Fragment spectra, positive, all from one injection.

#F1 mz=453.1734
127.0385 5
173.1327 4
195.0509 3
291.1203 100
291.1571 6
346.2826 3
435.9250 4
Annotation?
Likely formula C20H30O10 ([M+Na]+, ion C20H30NaO10+). Another ion of the same compound would help confirm this. RT 9.5 min.
Peak formulas, by exact mass: 127.0385 C6H7O3+; 291.1203 C14H20NaO5+

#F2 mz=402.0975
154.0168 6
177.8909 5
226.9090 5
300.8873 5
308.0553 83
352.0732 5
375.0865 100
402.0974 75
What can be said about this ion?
Mass differences fit HCN to 375.0865. Candidate ion formulas, none certain: C13H25NO9PS+ (78% of fragment height). RT 9.7 min.

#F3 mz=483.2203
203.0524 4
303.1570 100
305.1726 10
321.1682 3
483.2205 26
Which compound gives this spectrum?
Likely formula C22H36O10 ([M+Na]+, ion C22H36NaO10+). RT 9.8 min.

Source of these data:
Source: Sorghum bicolor
Acquired on: Orbitrap Fusion
Preparation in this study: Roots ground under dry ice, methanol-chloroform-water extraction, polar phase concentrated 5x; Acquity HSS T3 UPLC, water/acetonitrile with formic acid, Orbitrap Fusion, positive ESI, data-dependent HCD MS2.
Sample metadata: strain: accession PI29; material: root; method: HSS T3 reversed-phase LC, positive ESI, Orbitrap Fusion
Project: Sorghum Root Metabolomics
Repository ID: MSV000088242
